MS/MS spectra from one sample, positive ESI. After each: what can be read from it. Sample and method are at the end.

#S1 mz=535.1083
{"msms": [[288.0583, 9], [287.0547, 100, "C15H11O6+"], [159.0287, 5, "C6H7O5+"], [145.0494, 3], [127.0389, 11, "C6H7O3+"], [109.0284, 7, "C6H5O2+"], [105.0182, 4, "C3H5O4+"], [99.0441, 3], [97.0283, 3], [85.0284, 10, "C4H5O2+"], [81.0334, 4, "C5H5O+"], [69.0335, 4]]}
Result: Likely UNII-Y21Y84KXUM, O=C(O)CC(=O)OCC1OC(Oc2c(-c3ccc(O)cc3)oc3cc(O)cc(O)c3c2=O)C(O)C(O)C1O or a close isomer (C24H22O14, [M+H]+). Class: Flavonoids. Retention time: 3.6 min.
Ranked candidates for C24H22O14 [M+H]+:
UNII-Y21Y84KXUM, O=C(O)CC(=O)OCC1OC(Oc2c(-c3ccc(O)cc3)oc3cc(O)cc(O)c3c2=O)C(O)C(O)C1O (0.76)
not listed (0.24)

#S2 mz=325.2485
{"msms": [[325.2479, 64, "C18H33N2O3+ precursor"], [308.2222, 22, "C18H30NO3+ (NH3 lost)"], [307.1870, 19], [291.1924, 24], [290.2112, 76, "C18H28NO2+ (H2O + NH3 lost)"], [289.1793, 27], [273.1842, 100], [272.2004, 41, "C18H26NO+ (2 H2O + NH3 lost)"], [262.2160, 19, "C17H28NO+ (CH5NO2 lost)"], [255.1741, 55], [237.1639, 23], [227.1793, 17, "C17H23+ (CH10N2O3 lost)"], [189.1272, 18], [175.1116, 28, "C12H15O+"], [171.1168, 21, "C13H15+"], [163.1115, 21, "C11H15O+"], [161.0960, 28, "C11H13O+"], [159.1168, 17, "C12H15+"], [147.1167, 31, "C11H15+"], [145.1011, 21, "C11H13+"], [137.0961, 20, "C9H13O+"], [135.1168, 23, "C10H15+"], [135.0802, 20, "C9H11O+"], [133.1010, 27, "C10H13+"], [131.0856, 20, "C10H11+"], [123.0805, 20, "C8H11O+"], [121.1009, 27, "C9H13+"], [121.0647, 28, "C8H9O+"], [119.0854, 21, "C9H11+"], [107.0854, 27, "C8H11+"], [99.0803, 17, "C6H11O+"], [99.0441, 25, "C5H7O2+"], [97.0647, 18, "C6H9O+"], [95.0854, 30, "C7H11+"], [93.0698, 26, "C7H9+"], [81.0698, 27, "C6H9+"]]}
Result: Ion formula probably C18H33N2O3+. The call may need more than this one scan. Retention time: 4.4 min.

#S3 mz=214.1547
{"msms": [[197.1287, 4], [179.1063, 4], [172.9772, 5], [172.9560, 11], [171.1490, 47, "C9H19N2O+ (HNCO lost)"], [168.0739, 5], [167.9508, 8], [167.0699, 4], [155.1258, 5], [155.1068, 6, "C9H15O2+ (CH5N3 lost)"], [155.0697, 5], [154.1224, 100, "C9H16NO+ (CH4N2O lost)"], [151.1119, 4], [151.0749, 4], [150.9418, 4], [149.9402, 95], [137.0961, 10, "C9H13O+ (CH7N3O lost)"], [133.1009, 6], [131.9296, 24], [119.0854, 5, "C9H11+ (CH9N3O2 lost)"], [111.0804, 5, "C7H11O+"], [109.1010, 15, "C8H13+"], [109.0646, 4], [107.0854, 5, "C8H11+"], [99.0440, 6, "C5H7O2+"], [95.0854, 19, "C7H11+"], [95.0491, 6, "C6H7O+"], [90.9032, 5], [88.0756, 10, "C4H10NO+"], [85.0646, 6, "C5H9O+"], [83.0853, 4, "C6H11+"], [81.0697, 11, "C6H9+"], [71.0491, 6, "C4H7O+"], [69.0698, 7, "C5H9+"], [67.0542, 5, "C5H7+"], [56.0498, 5, "C3H6N+"]]}
Result: Ion formula probably C10H20N3O2+. The call may need more than this one scan. Retention time: 1.4 min.

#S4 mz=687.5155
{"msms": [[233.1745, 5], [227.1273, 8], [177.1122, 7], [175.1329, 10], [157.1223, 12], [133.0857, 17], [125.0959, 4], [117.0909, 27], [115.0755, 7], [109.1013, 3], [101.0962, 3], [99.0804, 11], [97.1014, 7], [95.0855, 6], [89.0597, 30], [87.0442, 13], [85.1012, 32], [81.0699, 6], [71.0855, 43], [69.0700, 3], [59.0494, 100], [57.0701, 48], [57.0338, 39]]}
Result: Fragments with one fitting formula: 157.1223 C9H17O2+, 133.0857 C6H13O3+, 117.0909 C6H13O2+, 115.0755 C6H11O2+, 99.0804 C6H11O+, 97.1014 C7H13+, 95.0855 C7H11+, 89.0597 C4H9O2+, 87.0442 C4H7O2+, 85.1012 C6H13+, 81.0699 C6H9+, 71.0855 C5H11+, 59.0494 C3H7O+, 57.0701 C4H9+, 57.0338 C3H5O+. Candidate ion formulas, none certain: C37H71N2O9+ (score 0.15, explains 100%). Retention time: 9.7 min.

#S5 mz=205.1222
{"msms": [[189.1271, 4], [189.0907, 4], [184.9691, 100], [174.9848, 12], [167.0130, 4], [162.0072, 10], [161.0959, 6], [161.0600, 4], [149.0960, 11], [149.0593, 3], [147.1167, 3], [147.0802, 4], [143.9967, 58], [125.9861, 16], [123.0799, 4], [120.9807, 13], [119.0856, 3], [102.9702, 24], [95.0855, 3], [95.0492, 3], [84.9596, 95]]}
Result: Likely calcium adduct ion: CaC7H21N2O2+. Retention time: 2.0 min.

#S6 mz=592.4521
{"msms": [[459.2778, 3], [335.1823, 4], [310.3103, 11, "C20H40NO+"], [307.1843, 4], [175.1325, 5, "C9H19O3+"], [173.1528, 3], [147.1010, 4, "C7H15O3+"], [133.0858, 20], [129.0544, 5, "C6H9O3+"], [117.0912, 27, "C6H13O2+"], [109.1009, 3], [103.0752, 15, "C5H11O2+"], [99.0801, 3], [95.0853, 4, "C7H11+"], [89.0598, 26], [87.0439, 10, "C4H7O2+"], [85.1011, 30, "C6H13+"], [81.0700, 4], [71.0856, 40, "C5H11+"], [59.0494, 100, "C3H7O+"], [57.0702, 44, "C4H9+"], [57.0337, 3]]}
Result: Ion formula probably C33H63NNaO6+. The call may need more than this one scan. Retention time: 9.6 min.

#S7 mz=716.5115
{"msms": [[228.2038, 7], [227.2003, 100, "C14H27O2+"], [177.1122, 4], [147.1015, 7, "C7H15O3+"], [133.0858, 9, "C6H13O3+"], [103.0753, 20, "C5H11O2+"], [89.0596, 15, "C4H9O2+"], [87.0440, 3], [85.1011, 4, "C6H13+"], [71.0855, 6, "C5H11+"], [59.0494, 19, "C3H7O+"], [57.0701, 7, "C4H9+"]]}
Result: Tentatively CCCCCCCCCCCC(=O)OCCOCCOCCOCCOCCOCCOCCOCCOCCOCCOCCOC or a related isomer (C35H70O13, [M+NH4]+). Retention time: 7.4 min.
Ranked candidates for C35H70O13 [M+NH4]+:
CCCCCCCCCCCC(=O)OCCOCCOCCOCCOCCOCCOCCOCCOCCOCCOCCOC (0.62)
not listed (0.38)

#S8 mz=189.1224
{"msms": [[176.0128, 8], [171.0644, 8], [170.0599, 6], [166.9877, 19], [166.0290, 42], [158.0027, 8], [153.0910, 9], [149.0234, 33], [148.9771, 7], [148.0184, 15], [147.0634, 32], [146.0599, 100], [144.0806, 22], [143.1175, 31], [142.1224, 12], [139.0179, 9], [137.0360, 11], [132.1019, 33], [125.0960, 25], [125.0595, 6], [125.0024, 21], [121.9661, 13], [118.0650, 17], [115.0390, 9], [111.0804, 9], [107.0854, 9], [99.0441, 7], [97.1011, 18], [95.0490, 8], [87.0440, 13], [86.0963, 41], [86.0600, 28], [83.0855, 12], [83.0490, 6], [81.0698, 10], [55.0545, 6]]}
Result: Composition C8H17N2O3+; not identified further. This scan alone may not settle the call. Retention time: 0.5 min.

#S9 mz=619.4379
{"msms": [[619.4391, 100, "C31H64NaO10+ precursor"], [540.4474, 2], [539.3088, 1], [523.4188, 6, "C28H59O8+ (C3H5NaO2 lost)"], [327.2026, 1], [285.2795, 1, "C18H37O2+"], [177.1120, 2, "C8H17O4+"], [145.1011, 1, "C11H13+"], [133.0859, 5, "C6H13O3+"], [130.0865, 1], [125.0963, 1, "C8H13O+"], [117.0910, 1, "C6H13O2+"], [109.1013, 1, "C8H13+"], [107.0857, 1, "C8H11+"], [97.1011, 1, "C7H13+"], [95.0856, 1, "C7H11+"], [93.0702, 1, "C7H9+"], [89.0596, 11, "C4H9O2+"], [87.0441, 1, "C4H7O2+"], [85.1011, 2, "C6H13+"], [83.0856, 1, "C6H11+"], [81.0698, 1, "C6H9+"], [73.0648, 1, "C4H9O+"], [71.0855, 3, "C5H11+"], [69.0700, 1, "C5H9+"], [67.0544, 1, "C5H7+"], [57.0701, 3, "C4H9+"], [55.0546, 1, "C4H7+"]]}
Result: Ion formula probably C31H64NaO10+. Retention time: 7.7 min.
Ranked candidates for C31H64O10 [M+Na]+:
CCCCCCCCCCCCCOCCOCCOCCOCCOCCOCCOCCOCCOCCO (0.48)
not listed (0.52)

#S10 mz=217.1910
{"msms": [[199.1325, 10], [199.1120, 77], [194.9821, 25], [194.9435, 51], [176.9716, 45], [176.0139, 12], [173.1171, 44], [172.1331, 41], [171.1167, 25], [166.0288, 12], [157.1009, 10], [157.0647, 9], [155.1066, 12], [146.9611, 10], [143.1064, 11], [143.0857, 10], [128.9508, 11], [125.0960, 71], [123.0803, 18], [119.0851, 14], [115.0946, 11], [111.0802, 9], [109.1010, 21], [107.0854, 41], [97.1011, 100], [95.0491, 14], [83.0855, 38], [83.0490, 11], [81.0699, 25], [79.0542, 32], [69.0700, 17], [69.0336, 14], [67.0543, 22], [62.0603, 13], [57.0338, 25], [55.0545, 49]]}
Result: Neutral losses: C2H7N to 172.1331. Fragments with one fitting formula: 172.1331 C9H18NO2+, 143.1064 C8H15O2+, 109.1010 C8H13+, 97.1011 C7H13+, 83.0855 C6H11+, 81.0699 C6H9+, 69.0700 C5H9+, 67.0543 C5H7+, 62.0603 C2H8NO+, 57.0338 C3H5O+, 55.0545 C4H7+. Retention time: 2.8 min.

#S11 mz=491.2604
{"msms": [[491.2585, 100, "C25H40NaO8+ precursor"], [473.2470, 5], [433.2193, 3, "C22H34NaO7+ (C3H6O lost)"], [335.1824, 11, "C17H28NaO5+"], [294.0844, 1], [277.1410, 2, "C14H22NaO4+"], [251.1255, 3, "C12H20NaO4+"], [233.1142, 1, "C12H18NaO3+"], [227.1266, 2, "C12H19O4+"], [199.1327, 2, "C11H19O3+"], [191.1057, 2, "C12H15O2+"], [173.0799, 2, "C8H13O4+"], [167.1059, 1, "C10H15O2+"], [167.0688, 2], [165.0907, 2, "C10H13O2+"], [153.0906, 2, "C9H13O2+"], [149.0959, 2, "C10H13O+"], [133.1005, 1, "C10H13+"], [127.0750, 2, "C7H11O2+"], [125.0960, 3, "C8H13O+"], [123.0800, 2, "C8H11O+"], [121.1007, 2, "C9H13+"], [119.0856, 2, "C9H11+"], [111.0801, 2, "C7H11O+"], [109.0647, 3, "C7H9O+"], [107.0855, 3, "C8H11+"], [99.0440, 3, "C5H7O2+"], [97.0646, 2, "C6H9O+"], [95.0855, 2, "C7H11+"], [95.0491, 3, "C6H7O+"], [93.0700, 2, "C7H9+"], [85.0648, 2, "C5H9O+"], [83.0490, 2, "C5H7O+"], [81.0697, 2, "C6H9+"], [71.0490, 2, "C4H7O+"], [59.0493, 5, "C3H7O+"]]}
Result: C25H40NaO8+; most likely C25H40O8 as [M+Na]+. No structure assigned. Retention time: 4.5 min.

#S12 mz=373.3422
{"msms": [[373.3434, 5, "C21H45N2O3+ precursor"], [283.2864, 11], [282.2788, 100, "C18H36NO+ (C3H9NO2 lost)"], [281.2473, 4]]}
Result: Ion formula probably C21H45N2O3+. Retention time: 6.4 min.

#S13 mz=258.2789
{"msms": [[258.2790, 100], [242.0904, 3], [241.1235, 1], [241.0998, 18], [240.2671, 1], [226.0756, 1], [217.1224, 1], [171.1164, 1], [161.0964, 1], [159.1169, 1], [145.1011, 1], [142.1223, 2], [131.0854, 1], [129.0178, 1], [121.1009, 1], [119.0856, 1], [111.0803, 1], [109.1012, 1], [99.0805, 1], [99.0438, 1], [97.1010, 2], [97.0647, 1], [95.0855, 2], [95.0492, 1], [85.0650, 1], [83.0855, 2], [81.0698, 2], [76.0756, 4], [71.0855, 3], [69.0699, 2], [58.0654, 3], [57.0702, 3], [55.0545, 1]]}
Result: Ion formula probably C16H36NO+. Retention time: 5.7 min.

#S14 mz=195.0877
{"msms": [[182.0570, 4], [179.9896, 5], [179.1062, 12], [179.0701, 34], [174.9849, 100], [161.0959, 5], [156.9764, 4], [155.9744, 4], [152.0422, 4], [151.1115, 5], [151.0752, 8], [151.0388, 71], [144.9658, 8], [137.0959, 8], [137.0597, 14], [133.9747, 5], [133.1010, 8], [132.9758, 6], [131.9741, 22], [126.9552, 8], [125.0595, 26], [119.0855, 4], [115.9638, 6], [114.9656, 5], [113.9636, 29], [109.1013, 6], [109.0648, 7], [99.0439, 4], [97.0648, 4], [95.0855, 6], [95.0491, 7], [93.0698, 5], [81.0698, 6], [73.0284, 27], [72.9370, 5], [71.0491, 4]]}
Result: Fragments with one fitting formula: 137.0959 C9H13O+, 137.0597 C8H9O2+, 125.0595 C7H9O2+, 73.0284 C3H5O2+. Retention time: 1.8 min.

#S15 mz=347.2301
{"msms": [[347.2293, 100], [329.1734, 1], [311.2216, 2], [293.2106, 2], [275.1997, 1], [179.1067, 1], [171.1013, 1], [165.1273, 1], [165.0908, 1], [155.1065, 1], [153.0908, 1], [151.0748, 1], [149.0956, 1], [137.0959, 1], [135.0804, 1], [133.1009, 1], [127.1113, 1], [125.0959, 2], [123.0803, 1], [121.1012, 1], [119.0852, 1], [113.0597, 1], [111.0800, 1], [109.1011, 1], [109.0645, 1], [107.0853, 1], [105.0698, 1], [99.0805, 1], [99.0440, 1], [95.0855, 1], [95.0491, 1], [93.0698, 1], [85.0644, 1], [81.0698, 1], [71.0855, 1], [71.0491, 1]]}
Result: Fragments with one fitting formula: 171.1013 C9H15O3+, 165.1273 C11H17O+, 155.1065 C9H15O2+, 149.0956 C10H13O+, 137.0959 C9H13O+, 135.0804 C9H11O+, 133.1009 C10H13+, 127.1113 C8H15O+, 125.0959 C8H13O+, 123.0803 C8H11O+, 121.1012 C9H13+, 119.0852 C9H11+, 113.0597 C6H9O2+, 111.0800 C7H11O+, 109.1011 C8H13+, 109.0645 C7H9O+, 107.0853 C8H11+, 105.0698 C8H9+, 99.0805 C6H11O+, 99.0440 C5H7O2+, 95.0855 C7H11+, 95.0491 C6H7O+, 93.0698 C7H9+, 85.0644 C5H9O+, 81.0698 C6H9+, 71.0855 C5H11+, 71.0491 C4H7O+. Retention time: 4.3 min.

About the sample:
Source given for the study: built environment
Instrument: Q Exactive
Sample: setting: office building; surface location: lounge1; material: wood surface swab; method: C18 positive ESI Q Exactive Plus; extract: 50% ethanol
Project: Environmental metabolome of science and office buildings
Tags: built environment
